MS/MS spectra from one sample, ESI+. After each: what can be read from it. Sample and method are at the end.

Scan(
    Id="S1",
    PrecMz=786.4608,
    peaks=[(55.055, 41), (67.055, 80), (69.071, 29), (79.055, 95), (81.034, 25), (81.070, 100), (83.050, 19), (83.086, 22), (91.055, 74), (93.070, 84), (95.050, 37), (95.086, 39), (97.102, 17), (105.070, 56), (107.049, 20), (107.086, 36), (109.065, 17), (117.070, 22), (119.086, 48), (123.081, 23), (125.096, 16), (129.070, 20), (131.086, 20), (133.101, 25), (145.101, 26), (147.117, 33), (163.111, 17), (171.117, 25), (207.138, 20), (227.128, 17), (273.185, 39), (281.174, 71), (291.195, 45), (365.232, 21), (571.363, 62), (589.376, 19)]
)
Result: Ion C40H68NO14+, likely [M+NH4]+ of C40H64O14; structure open. Estimated probability 0.76. Collision energy 27.5.
Peak assignments: 55.055: C4H7+ | 67.055: C5H7+ | 69.071: C5H9+ | 79.055: C6H7+ | 81.034: C5H5O+ | 81.070: C6H9+ | 83.050: C5H7O+ | 83.086: C6H11+ | 91.055: C7H7+ | 93.070: C7H9+ | 95.050: C6H7O+ | 95.086: C7H11+ | 97.102: C7H13+ | 105.070: C8H9+ | 107.049: C7H7O+ | 107.086: C8H11+ | 109.065: C7H9O+ | 117.070: C9H9+ | 119.086: C9H11+ | 123.081: C8H11O+ | 125.096: C8H13O+ | 129.070: C10H9+ | 131.086: C10H11+ | 133.101: C10H13+ | 145.101: C11H13+ | 147.117: C11H15+ | 163.111: C11H15O+ | 171.117: C13H15+ | 207.138: C13H19O2+ | 227.128: C12H19O4+ | 273.185: C18H25O2+ | 281.174: C16H25O4+ | 291.195: C18H27O3+ | 365.232: C21H33O5+ | 589.376: C34H53O8+

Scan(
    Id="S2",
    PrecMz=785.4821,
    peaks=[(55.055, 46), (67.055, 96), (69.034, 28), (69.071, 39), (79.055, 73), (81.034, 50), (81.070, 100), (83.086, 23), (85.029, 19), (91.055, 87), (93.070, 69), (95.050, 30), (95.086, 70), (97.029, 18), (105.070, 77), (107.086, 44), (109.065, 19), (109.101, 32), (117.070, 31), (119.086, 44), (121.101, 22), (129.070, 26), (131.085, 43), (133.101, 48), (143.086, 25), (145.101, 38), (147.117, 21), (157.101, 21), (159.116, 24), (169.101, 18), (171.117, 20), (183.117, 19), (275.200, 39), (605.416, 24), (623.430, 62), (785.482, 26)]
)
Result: Losses from the precursor: C6H10O5 to 623.430. Small ions: 171.117 C13H15+, 169.101 C13H13+, 147.117 C11H15+, 145.101 C11H13+, 143.086 C11H11+, 133.101 C10H13+, 131.085 C10H11+, 129.070 C10H9+, 121.101 C9H13+, 119.086 C9H11+, 117.070 C9H9+, 109.101 C8H13+, 109.065 C7H9O+, 107.086 C8H11+, 105.070 C8H9+, 97.029 C5H5O2+, 95.086 C7H11+, 95.050 C6H7O+, 93.070 C7H9+, 91.055 C7H7+, 85.029 C4H5O2+, 83.086 C6H11+, 81.070 C6H9+, 81.034 C5H5O+, 79.055 C6H7+. Commonly read as 91.055 (benzyl or tropylium), though other structures fit. Collision energy 27.5.

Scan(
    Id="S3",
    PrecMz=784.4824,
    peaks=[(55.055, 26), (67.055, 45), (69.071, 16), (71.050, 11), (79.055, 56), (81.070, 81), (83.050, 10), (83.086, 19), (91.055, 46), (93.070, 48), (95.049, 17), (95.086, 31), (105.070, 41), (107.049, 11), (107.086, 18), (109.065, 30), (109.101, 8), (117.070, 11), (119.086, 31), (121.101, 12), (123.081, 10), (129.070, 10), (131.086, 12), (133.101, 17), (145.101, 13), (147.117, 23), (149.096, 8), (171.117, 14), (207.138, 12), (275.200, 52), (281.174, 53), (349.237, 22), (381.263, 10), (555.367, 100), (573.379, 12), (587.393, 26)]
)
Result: Ion C41H70NO13+, likely [M+NH4]+ of C41H66O13; structure open. Estimated probability 0.78. Collision energy 27.5.
Peak assignments: 55.055: C4H7+ | 67.055: C5H7+ | 69.071: C5H9+ | 71.050: C4H7O+ | 79.055: C6H7+ | 81.070: C6H9+ | 83.050: C5H7O+ | 83.086: C6H11+ | 91.055: C7H7+ | 93.070: C7H9+ | 95.049: C6H7O+ | 95.086: C7H11+ | 105.070: C8H9+ | 107.049: C7H7O+ | 107.086: C8H11+ | 109.065: C7H9O+ | 109.101: C8H13+ | 117.070: C9H9+ | 119.086: C9H11+ | 121.101: C9H13+ | 123.081: C8H11O+ | 129.070: C10H9+ | 131.086: C10H11+ | 133.101: C10H13+ | 145.101: C11H13+ | 147.117: C11H15+ | 149.096: C10H13O+ | 171.117: C13H15+ | 207.138: C13H19O2+ | 275.200: C18H27O2+ | 281.174: C16H25O4+ | 349.237: C21H33O4+ | 381.263: C22H37O5+ | 573.379: C34H53O7+

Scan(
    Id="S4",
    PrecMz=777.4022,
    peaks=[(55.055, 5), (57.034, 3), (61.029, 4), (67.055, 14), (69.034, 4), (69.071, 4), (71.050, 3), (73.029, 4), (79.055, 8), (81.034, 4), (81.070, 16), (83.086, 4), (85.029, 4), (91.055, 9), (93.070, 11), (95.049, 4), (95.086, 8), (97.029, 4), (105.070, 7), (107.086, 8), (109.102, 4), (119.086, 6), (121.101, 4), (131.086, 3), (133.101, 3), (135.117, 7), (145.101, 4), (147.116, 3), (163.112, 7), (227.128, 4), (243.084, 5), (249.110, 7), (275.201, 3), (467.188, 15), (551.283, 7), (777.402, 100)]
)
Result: Small ions: 163.112 C11H15O+, 135.117 C10H15+, 133.101 C10H13+, 131.086 C10H11+, 121.101 C9H13+, 119.086 C9H11+, 109.102 C8H13+, 107.086 C8H11+, 105.070 C8H9+, 97.029 C5H5O2+, 95.086 C7H11+, 95.049 C6H7O+, 93.070 C7H9+, 91.055 C7H7+, 85.029 C4H5O2+, 83.086 C6H11+, 81.070 C6H9+, 79.055 C6H7+, 71.050 C4H7O+. Commonly read as 91.055 (benzyl or tropylium), though other structures fit. Collision energy 27.5.

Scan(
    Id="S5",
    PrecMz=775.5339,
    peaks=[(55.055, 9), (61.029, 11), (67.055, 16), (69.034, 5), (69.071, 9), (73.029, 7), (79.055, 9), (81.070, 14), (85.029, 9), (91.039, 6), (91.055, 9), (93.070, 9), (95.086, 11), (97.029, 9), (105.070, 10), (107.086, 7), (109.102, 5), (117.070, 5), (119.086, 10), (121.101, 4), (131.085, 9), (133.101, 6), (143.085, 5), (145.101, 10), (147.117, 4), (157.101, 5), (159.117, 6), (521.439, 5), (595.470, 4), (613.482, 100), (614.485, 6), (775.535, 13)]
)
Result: Losses from the precursor: C6H10O5 to 613.482. Small ions: 159.117 C12H15+, 157.101 C12H13+, 145.101 C11H13+, 133.101 C10H13+, 131.085 C10H11+, 119.086 C9H11+, 117.070 C9H9+, 107.086 C8H11+, 105.070 C8H9+, 97.029 C5H5O2+, 95.086 C7H11+, 93.070 C7H9+, 91.055 C7H7+, 91.039 C3H7O3+, 85.029 C4H5O2+, 81.070 C6H9+, 79.055 C6H7+, 73.029 C3H5O2+. Collision energy 27.5.

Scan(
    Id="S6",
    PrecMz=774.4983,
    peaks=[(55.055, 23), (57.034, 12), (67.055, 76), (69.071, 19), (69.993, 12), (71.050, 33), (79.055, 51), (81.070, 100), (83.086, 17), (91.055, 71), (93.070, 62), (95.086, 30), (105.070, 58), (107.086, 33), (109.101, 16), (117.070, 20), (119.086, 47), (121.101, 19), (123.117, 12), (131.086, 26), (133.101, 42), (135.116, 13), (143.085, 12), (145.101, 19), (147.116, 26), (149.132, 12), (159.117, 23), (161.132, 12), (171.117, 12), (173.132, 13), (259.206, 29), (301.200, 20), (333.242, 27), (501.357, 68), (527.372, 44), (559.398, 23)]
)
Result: Small ions: 173.132 C13H17+, 171.117 C13H15+, 159.117 C12H15+, 149.132 C11H17+, 145.101 C11H13+, 143.085 C11H11+, 133.101 C10H13+, 131.086 C10H11+, 123.117 C9H15+, 121.101 C9H13+, 119.086 C9H11+, 117.070 C9H9+, 109.101 C8H13+, 107.086 C8H11+, 105.070 C8H9+, 95.086 C7H11+, 93.070 C7H9+, 91.055 C7H7+, 83.086 C6H11+, 81.070 C6H9+, 79.055 C6H7+. Commonly read as 91.055 (benzyl or tropylium), though other structures fit. Collision energy 27.5.

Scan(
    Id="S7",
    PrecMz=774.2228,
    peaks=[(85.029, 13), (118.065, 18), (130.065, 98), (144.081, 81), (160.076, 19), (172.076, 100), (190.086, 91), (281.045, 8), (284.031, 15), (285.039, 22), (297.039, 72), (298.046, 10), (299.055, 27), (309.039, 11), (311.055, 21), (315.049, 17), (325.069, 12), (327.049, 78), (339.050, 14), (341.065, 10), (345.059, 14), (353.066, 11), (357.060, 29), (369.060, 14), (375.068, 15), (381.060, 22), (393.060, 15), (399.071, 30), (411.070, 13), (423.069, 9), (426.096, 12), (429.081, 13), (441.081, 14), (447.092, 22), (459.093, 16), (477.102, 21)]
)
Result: Tentative composition C36H40NO18+. Estimated probability 0.83. Collision energy 27.5.
Peak assignments: 85.029: C4H5O2+ | 118.065: C8H8N+ | 130.065: C9H8N+ | 144.081: C10H10N+ | 160.076: C10H10NO+ | 172.076: C11H10NO+ | 190.086: C11H12NO2+ | 281.045: C16H9O5+ | 284.031: C15H8O6+• | 285.039: C15H9O6+ | 297.039: C16H9O6+ | 299.055: C16H11O6+ | 309.039: C17H9O6+ | 311.055: C17H11O6+ | 327.049: C17H11O7+ | 339.050: C18H11O7+ | 341.065: C18H13O7+ | 353.066: C19H13O7+ | 357.060: C18H13O8+ | 381.060: C20H13O8+ | 393.060: C21H13O8+ | 399.071: C20H15O9+ | 426.096: C22H18O9+• | 441.081: C22H17O10+ | 447.092: C21H19O11+ | 459.093: C22H19O11+ | 477.102: C22H21O12+

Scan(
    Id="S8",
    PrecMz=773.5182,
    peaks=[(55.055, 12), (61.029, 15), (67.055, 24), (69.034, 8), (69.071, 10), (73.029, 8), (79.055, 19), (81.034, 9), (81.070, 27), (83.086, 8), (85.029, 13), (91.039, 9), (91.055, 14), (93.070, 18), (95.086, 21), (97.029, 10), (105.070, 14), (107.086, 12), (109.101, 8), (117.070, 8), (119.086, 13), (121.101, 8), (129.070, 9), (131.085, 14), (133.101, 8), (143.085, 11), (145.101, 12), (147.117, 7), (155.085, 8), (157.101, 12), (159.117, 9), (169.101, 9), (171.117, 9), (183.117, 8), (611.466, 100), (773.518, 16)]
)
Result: Losses from the precursor: C6H10O5 to 611.466. Small ions: 171.117 C13H15+, 169.101 C13H13+, 157.101 C12H13+, 155.085 C12H11+, 147.117 C11H15+, 145.101 C11H13+, 143.085 C11H11+, 133.101 C10H13+, 131.085 C10H11+, 129.070 C10H9+, 121.101 C9H13+, 119.086 C9H11+, 117.070 C9H9+, 109.101 C8H13+, 107.086 C8H11+, 105.070 C8H9+, 97.029 C5H5O2+, 95.086 C7H11+, 93.070 C7H9+, 91.055 C7H7+, 91.039 C3H7O3+, 85.029 C4H5O2+, 83.086 C6H11+, 81.070 C6H9+, 81.034 C5H5O+, 79.055 C6H7+. Collision energy 27.5.

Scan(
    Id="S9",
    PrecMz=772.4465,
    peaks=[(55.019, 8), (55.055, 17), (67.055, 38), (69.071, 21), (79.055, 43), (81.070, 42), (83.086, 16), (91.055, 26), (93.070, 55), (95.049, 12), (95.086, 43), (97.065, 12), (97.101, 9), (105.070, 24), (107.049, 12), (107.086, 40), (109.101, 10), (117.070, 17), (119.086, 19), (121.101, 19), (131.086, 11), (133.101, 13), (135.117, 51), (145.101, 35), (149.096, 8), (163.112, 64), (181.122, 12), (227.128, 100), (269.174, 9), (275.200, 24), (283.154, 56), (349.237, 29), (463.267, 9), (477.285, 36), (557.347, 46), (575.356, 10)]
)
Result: Ion C39H66NO14+, likely [M+NH4]+ of C39H62O14; structure open. Estimated probability 0.82. Collision energy 27.5.
Peak assignments: 55.019: C3H3O+ | 55.055: C4H7+ | 67.055: C5H7+ | 69.071: C5H9+ | 79.055: C6H7+ | 81.070: C6H9+ | 83.086: C6H11+ | 91.055: C7H7+ | 93.070: C7H9+ | 95.049: C6H7O+ | 95.086: C7H11+ | 97.065: C6H9O+ | 97.101: C7H13+ | 105.070: C8H9+ | 107.049: C7H7O+ | 107.086: C8H11+ | 109.101: C8H13+ | 117.070: C9H9+ | 119.086: C9H11+ | 121.101: C9H13+ | 131.086: C10H11+ | 133.101: C10H13+ | 135.117: C10H15+ | 145.101: C11H13+ | 149.096: C10H13O+ | 163.112: C11H15O+ | 181.122: C11H17O2+ | 227.128: C12H19O4+ | 269.174: C15H25O4+ | 275.200: C18H27O2+ | 283.154: C15H23O5+ | 477.285: C27H41O7+

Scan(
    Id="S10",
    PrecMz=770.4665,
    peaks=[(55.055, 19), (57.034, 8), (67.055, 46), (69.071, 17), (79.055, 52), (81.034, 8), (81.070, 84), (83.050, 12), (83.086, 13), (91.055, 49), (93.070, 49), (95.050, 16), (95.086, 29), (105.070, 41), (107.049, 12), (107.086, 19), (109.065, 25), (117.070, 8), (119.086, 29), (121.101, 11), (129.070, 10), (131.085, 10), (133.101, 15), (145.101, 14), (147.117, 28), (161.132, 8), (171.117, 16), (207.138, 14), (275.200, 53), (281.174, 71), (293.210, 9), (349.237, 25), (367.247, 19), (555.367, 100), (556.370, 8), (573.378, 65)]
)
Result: Small ions: 171.117 C13H15+, 161.132 C12H17+, 147.117 C11H15+, 145.101 C11H13+, 133.101 C10H13+, 131.085 C10H11+, 129.070 C10H9+, 121.101 C9H13+, 119.086 C9H11+, 117.070 C9H9+, 109.065 C7H9O+, 107.086 C8H11+, 107.049 C7H7O+, 105.070 C8H9+, 95.086 C7H11+, 95.050 C6H7O+, 93.070 C7H9+, 91.055 C7H7+, 83.086 C6H11+, 83.050 C5H7O+, 81.070 C6H9+, 81.034 C5H5O+, 79.055 C6H7+. Commonly read as 91.055 (benzyl or tropylium), though other structures fit. Collision energy 27.5.

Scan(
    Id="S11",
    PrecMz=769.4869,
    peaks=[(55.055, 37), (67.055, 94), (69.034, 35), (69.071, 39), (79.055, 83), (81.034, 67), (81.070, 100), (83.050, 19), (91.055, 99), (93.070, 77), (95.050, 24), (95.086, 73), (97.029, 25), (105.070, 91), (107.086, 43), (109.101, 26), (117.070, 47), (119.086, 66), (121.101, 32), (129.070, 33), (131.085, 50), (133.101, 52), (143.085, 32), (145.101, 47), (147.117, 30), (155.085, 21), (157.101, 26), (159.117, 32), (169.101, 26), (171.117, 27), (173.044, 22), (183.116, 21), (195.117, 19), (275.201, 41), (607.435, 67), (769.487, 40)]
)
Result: Losses from the precursor: C6H10O5 to 607.435. Small ions: 171.117 C13H15+, 169.101 C13H13+, 159.117 C12H15+, 157.101 C12H13+, 155.085 C12H11+, 147.117 C11H15+, 145.101 C11H13+, 143.085 C11H11+, 133.101 C10H13+, 131.085 C10H11+, 129.070 C10H9+, 121.101 C9H13+, 119.086 C9H11+, 117.070 C9H9+, 109.101 C8H13+, 107.086 C8H11+, 105.070 C8H9+, 97.029 C5H5O2+, 95.086 C7H11+, 95.050 C6H7O+, 93.070 C7H9+, 91.055 C7H7+, 83.050 C5H7O+, 81.070 C6H9+, 81.034 C5H5O+, 79.055 C6H7+. Commonly read as 91.055 (benzyl or tropylium), though other structures fit. Collision energy 27.5.

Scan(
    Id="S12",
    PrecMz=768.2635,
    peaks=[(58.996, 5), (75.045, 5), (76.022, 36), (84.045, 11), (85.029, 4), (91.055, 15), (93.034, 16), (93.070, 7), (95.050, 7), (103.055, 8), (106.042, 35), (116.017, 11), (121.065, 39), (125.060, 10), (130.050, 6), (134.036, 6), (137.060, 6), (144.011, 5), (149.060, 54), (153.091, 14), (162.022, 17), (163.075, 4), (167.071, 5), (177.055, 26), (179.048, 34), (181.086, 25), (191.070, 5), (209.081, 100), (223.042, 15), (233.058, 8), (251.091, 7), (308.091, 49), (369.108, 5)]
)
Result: Small ions: 167.071 C9H11O3+, 130.050 C5H8NO3+, 125.060 C7H9O2+, 121.065 C8H9O+, 103.055 C8H7+, 95.050 C6H7O+, 93.070 C7H9+, 93.034 C6H5O+, 91.055 C7H7+, 84.045 C4H6NO+. Commonly read as 91.055 (benzyl or tropylium), though other structures fit. Collision energy 27.5.

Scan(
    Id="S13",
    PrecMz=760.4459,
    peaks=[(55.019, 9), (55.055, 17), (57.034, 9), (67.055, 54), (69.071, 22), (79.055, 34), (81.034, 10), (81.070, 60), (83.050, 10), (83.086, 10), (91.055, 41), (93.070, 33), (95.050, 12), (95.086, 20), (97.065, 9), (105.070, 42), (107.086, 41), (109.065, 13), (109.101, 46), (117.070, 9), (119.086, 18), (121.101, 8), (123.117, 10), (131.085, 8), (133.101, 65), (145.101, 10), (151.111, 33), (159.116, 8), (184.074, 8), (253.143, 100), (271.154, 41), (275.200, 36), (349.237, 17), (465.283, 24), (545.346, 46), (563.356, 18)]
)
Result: Tentative composition C38H66NO14+. Estimated probability 0.56. Collision energy 27.5.
Peak assignments: 55.019: C3H3O+ | 55.055: C4H7+ | 57.034: C3H5O+ | 67.055: C5H7+ | 69.071: C5H9+ | 79.055: C6H7+ | 81.034: C5H5O+ | 81.070: C6H9+ | 83.050: C5H7O+ | 83.086: C6H11+ | 91.055: C7H7+ | 93.070: C7H9+ | 95.050: C6H7O+ | 95.086: C7H11+ | 97.065: C6H9O+ | 105.070: C8H9+ | 107.086: C8H11+ | 109.065: C7H9O+ | 109.101: C8H13+ | 117.070: C9H9+ | 119.086: C9H11+ | 121.101: C9H13+ | 123.117: C9H15+ | 131.085: C10H11+ | 133.101: C10H13+ | 145.101: C11H13+ | 151.111: C10H15O+ | 253.143: C14H21O4+ | 271.154: C14H23O5+ | 275.200: C18H27O2+ | 349.237: C21H33O4+

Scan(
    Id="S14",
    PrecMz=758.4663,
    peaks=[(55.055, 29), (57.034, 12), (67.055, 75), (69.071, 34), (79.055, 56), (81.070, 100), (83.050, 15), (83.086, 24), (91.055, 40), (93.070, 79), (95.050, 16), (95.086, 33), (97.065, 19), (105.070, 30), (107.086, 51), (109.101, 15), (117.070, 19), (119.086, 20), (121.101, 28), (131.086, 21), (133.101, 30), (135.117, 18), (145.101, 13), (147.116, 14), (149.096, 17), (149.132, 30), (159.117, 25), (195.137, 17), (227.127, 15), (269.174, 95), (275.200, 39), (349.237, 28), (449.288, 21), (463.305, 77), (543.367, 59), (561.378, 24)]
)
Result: Tentative composition C39H68NO13+. Estimated probability 0.59. Collision energy 27.5.
Peak assignments: 55.055: C4H7+ | 57.034: C3H5O+ | 67.055: C5H7+ | 69.071: C5H9+ | 79.055: C6H7+ | 81.070: C6H9+ | 83.050: C5H7O+ | 83.086: C6H11+ | 91.055: C7H7+ | 93.070: C7H9+ | 95.050: C6H7O+ | 95.086: C7H11+ | 97.065: C6H9O+ | 105.070: C8H9+ | 107.086: C8H11+ | 109.101: C8H13+ | 117.070: C9H9+ | 119.086: C9H11+ | 121.101: C9H13+ | 131.086: C10H11+ | 133.101: C10H13+ | 135.117: C10H15+ | 145.101: C11H13+ | 147.116: C11H15+ | 149.096: C10H13O+ | 149.132: C11H17+ | 159.117: C12H15+ | 195.137: C12H19O2+ | 227.127: C12H19O4+ | 269.174: C15H25O4+ | 275.200: C18H27O2+ | 349.237: C21H33O4+ | 463.305: C27H43O6+ | 561.378: C33H53O7+

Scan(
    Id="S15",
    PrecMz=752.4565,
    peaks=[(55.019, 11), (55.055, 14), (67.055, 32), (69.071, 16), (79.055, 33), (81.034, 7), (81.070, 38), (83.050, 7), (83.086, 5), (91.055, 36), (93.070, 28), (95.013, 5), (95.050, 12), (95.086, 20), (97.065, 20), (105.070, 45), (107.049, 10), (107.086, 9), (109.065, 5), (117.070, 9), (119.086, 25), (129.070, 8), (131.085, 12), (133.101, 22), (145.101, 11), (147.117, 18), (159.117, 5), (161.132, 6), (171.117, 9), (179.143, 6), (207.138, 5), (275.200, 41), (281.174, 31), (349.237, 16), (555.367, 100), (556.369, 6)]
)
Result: Tentative composition C40H66NO12+. Estimated probability 0.58. Collision energy 27.5.
Peak assignments: 55.019: C3H3O+ | 55.055: C4H7+ | 67.055: C5H7+ | 69.071: C5H9+ | 79.055: C6H7+ | 81.034: C5H5O+ | 81.070: C6H9+ | 83.050: C5H7O+ | 83.086: C6H11+ | 91.055: C7H7+ | 93.070: C7H9+ | 95.013: C5H3O2+ | 95.050: C6H7O+ | 95.086: C7H11+ | 97.065: C6H9O+ | 105.070: C8H9+ | 107.049: C7H7O+ | 107.086: C8H11+ | 109.065: C7H9O+ | 117.070: C9H9+ | 119.086: C9H11+ | 129.070: C10H9+ | 131.085: C10H11+ | 133.101: C10H13+ | 145.101: C11H13+ | 147.117: C11H15+ | 159.117: C12H15+ | 161.132: C12H17+ | 171.117: C13H15+ | 179.143: C12H19O+ | 207.138: C13H19O2+ | 275.200: C18H27O2+ | 281.174: C16H25O4+ | 555.367: C34H51O6+

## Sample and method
Species named by the depositors: Bombax ceiba
Mass spectrometer: Q Exactive
Title: Reference metabolome of Bombax ceiba, several tissues, redundant spectra removed
